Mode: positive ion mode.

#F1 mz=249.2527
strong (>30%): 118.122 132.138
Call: Fragments with one fitting formula: 132.138 C7H18NO+, 118.122 C6H16NO+. No formula scored well. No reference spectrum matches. RT = 30.0 min

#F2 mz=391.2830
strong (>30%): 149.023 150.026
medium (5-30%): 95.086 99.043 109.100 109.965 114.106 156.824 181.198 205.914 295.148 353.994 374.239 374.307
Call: Ion C24H39O4+, likely [M+H]+ of C24H38O4; structure open. Class: Benzene and substituted derivatives. Confidence 0.80. RT = 30.0 min.
Possible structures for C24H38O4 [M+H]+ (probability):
Dioctyl Phthalate, CCCCCCCCOC(=O)c1ccccc1C(=O)OCCCCCCCC 5%
Diisooctyl phthalate, CC(C)CCCCCOC(=O)c1ccccc1C(=O)OCCCCCC(C)C 4%
Di-n-2-propylpentylphthalate, CCCC(CCC)COC(=O)c1ccccc1C(=O)OCC(CCC)CCC 3%
other 88%
Peak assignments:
m/z 95.086 C7H11+
m/z 99.043 C5H7O2+
m/z 109.100 C8H13+
m/z 149.023 C8H5O3+

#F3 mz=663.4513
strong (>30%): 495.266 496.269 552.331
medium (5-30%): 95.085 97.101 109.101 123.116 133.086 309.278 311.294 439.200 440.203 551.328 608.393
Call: Ion formula probably C42H64O4P+. RT = 30.1 min

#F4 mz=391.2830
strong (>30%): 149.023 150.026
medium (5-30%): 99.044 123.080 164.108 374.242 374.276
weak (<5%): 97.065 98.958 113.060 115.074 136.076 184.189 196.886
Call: Ion C24H39O4+, likely [M+H]+ of C24H38O4; structure open. Class: Benzene and substituted derivatives. Confidence 0.77. RT = 30.2 min.
Possible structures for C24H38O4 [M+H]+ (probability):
Dioctyl Phthalate, CCCCCCCCOC(=O)c1ccccc1C(=O)OCCCCCCCC 6%
Diisooctyl phthalate, CC(C)CCCCCOC(=O)c1ccccc1C(=O)OCCCCCC(C)C 6%
Di-n-2-propylpentylphthalate, CCCC(CCC)COC(=O)c1ccccc1C(=O)OCC(CCC)CCC 5%
other 83%
Peak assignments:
m/z 97.065 C6H9O+
m/z 99.044 C5H7O2+
m/z 113.060 C6H9O2+
m/z 115.074 C6H11O2+
m/z 123.080 C8H11O+
m/z 149.023 C8H5O3+

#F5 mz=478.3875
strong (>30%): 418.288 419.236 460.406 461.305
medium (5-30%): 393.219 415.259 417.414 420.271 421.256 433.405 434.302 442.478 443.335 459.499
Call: Ion formula probably C29H52NO4+. This scan alone may not settle the call. Some main peaks are unassigned, so the spectrum may be mixed. RT = 30.2 min

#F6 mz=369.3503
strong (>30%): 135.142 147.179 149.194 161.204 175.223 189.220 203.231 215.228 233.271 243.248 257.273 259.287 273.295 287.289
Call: Composition C27H45+; not identified further. This scan alone may not settle the call. Some main peaks are unassigned, so the spectrum may be mixed. RT = 30.4 min

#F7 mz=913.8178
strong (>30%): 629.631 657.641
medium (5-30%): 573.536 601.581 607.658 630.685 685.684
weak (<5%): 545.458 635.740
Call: Composition C57H110NaO6+; not identified further. This scan alone may not settle the call. RT = 30.5 min

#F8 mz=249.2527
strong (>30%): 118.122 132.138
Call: Fragments with one fitting formula: 132.138 C7H18NO+, 118.122 C6H16NO+. No formula scored well. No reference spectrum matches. RT = 30.5 min

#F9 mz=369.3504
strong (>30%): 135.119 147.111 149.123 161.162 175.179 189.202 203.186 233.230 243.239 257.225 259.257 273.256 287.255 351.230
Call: Ion formula probably C27H45+. This scan alone may not settle the call. Some main peaks are unassigned, so the spectrum may be mixed. RT = 30.6 min

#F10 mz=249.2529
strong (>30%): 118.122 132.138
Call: Fragments with one fitting formula: 132.138 C7H18NO+, 118.122 C6H16NO+. No formula scored well. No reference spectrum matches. RT = 30.6 min

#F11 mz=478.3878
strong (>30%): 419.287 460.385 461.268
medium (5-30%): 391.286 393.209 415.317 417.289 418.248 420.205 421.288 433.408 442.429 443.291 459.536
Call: Ion formula probably C29H52NO4+. This scan alone may not settle the call. RT = 30.6 min

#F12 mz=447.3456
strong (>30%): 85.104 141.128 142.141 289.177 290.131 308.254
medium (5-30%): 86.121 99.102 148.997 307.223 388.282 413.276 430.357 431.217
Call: Ion formula probably C28H47O4+. Some main peaks are unassigned, so the spectrum may be mixed. RT = 30.7 min

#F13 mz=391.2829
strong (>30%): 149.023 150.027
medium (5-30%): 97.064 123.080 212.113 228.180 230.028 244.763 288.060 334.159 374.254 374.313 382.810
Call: Ion C24H39O4+, likely [M+H]+ of C24H38O4; structure open. Confidence 0.76. RT = 30.7 min.
Possible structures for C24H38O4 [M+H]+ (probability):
Dioctyl Phthalate, CCCCCCCCOC(=O)c1ccccc1C(=O)OCCCCCCCC 6%
Diisooctyl phthalate, CC(C)CCCCCOC(=O)c1ccccc1C(=O)OCCCCCC(C)C 5%
Di-n-2-propylpentylphthalate, CCCC(CCC)COC(=O)c1ccccc1C(=O)OCC(CCC)CCC 5%
other 84%
Peak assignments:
m/z 97.064 C6H9O+
m/z 123.080 C8H11O+
m/z 149.023 C8H5O3+

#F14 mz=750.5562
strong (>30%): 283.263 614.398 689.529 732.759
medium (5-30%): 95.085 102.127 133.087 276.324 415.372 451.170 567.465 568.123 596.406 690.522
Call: Fragments with one fitting formula: 102.127 C6H16N+, 95.085 C7H11+. No formula scored well. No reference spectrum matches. RT = 30.7 min

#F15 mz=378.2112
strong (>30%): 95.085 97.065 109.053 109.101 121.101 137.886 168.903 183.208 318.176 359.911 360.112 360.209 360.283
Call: Ion formula probably C17H32NO8+. This scan alone may not settle the call. RT = 30.7 min

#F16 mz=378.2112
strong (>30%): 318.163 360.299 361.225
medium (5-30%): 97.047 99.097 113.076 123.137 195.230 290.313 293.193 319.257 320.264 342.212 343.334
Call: Ion formula probably C17H32NO8+. This scan alone may not settle the call. RT = 30.8 min

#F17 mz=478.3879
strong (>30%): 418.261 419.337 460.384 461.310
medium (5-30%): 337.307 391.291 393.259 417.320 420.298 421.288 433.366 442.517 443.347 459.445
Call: Ion formula probably C29H52NO4+. RT = 30.9 min

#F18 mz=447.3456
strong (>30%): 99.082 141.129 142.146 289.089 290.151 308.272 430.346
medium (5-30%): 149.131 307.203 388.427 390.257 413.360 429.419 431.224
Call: Ion formula probably C28H47O4+. Some main peaks are unassigned, so the spectrum may be mixed. RT = 31.0 min

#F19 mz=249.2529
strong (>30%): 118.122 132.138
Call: Fragments with one fitting formula: 132.138 C7H18NO+, 118.122 C6H16NO+. No formula scored well. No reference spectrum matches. RT = 31.0 min

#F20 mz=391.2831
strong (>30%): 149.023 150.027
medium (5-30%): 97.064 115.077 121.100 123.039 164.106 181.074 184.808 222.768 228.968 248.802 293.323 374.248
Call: Ion C24H39O4+, likely [M+H]+ of C24H38O4; structure open. Confidence 0.79. RT = 31.0 min.
Possible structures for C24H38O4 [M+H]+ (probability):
Dioctyl Phthalate, CCCCCCCCOC(=O)c1ccccc1C(=O)OCCCCCCCC 6%
Diisooctyl phthalate, CC(C)CCCCCOC(=O)c1ccccc1C(=O)OCCCCCC(C)C 5%
Di-n-2-propylpentylphthalate, CCCC(CCC)COC(=O)c1ccccc1C(=O)OCC(CCC)CCC 4%
other 85%
Peak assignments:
m/z 97.064 C6H9O+
m/z 121.100 C9H13+
m/z 149.023 C8H5O3+

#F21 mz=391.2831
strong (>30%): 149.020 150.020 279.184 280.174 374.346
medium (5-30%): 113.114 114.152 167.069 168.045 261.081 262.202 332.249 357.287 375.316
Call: Ion formula probably C24H39O4+. Some main peaks are unassigned, so the spectrum may be mixed. RT = 31.0 min

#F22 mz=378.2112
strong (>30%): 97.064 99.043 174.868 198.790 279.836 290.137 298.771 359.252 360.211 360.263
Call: Ion formula probably C17H32NO8+. This scan alone may not settle the call. RT = 31.0 min

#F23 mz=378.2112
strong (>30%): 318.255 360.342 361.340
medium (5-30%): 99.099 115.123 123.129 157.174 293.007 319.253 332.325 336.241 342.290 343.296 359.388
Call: Ion formula probably C17H32NO8+. This scan alone may not settle the call. RT = 31.1 min

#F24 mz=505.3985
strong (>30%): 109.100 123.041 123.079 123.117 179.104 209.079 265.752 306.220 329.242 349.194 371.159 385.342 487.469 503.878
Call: Ion formula probably C30H53N2O4+. RT = 31.1 min

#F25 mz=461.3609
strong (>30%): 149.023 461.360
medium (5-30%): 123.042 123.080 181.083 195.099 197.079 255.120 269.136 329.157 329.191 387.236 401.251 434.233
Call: Ion formula probably C29H49O4+. This ion alone may not settle the call. Confidence 0.56. RT = 31.1 min.
Peak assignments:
m/z 123.080 C8H11O+
m/z 149.023 C8H5O3+
m/z 461.360 C29H49O4+ (precursor)

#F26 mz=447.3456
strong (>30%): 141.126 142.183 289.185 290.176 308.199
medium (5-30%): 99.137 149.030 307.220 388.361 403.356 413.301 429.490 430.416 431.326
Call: Ion formula probably C28H47O4+. Some main peaks are unassigned, so the spectrum may be mixed. RT = 31.2 min

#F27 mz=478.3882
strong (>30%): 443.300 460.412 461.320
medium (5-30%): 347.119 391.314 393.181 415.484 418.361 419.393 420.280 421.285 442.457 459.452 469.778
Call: Ion formula probably C29H52NO4+. This scan alone may not settle the call. RT = 31.2 min

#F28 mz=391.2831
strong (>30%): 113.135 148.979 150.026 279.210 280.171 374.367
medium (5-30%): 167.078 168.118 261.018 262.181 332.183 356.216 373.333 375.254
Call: Ion formula probably C24H39O4+. Some main peaks are unassigned, so the spectrum may be mixed. RT = 31.4 min

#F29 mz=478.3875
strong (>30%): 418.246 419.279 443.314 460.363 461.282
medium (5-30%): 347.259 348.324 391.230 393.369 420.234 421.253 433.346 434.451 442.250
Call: Ion formula probably C29H52NO4+. RT = 31.5 min

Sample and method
Instrument: LTQ Velos ETD
Run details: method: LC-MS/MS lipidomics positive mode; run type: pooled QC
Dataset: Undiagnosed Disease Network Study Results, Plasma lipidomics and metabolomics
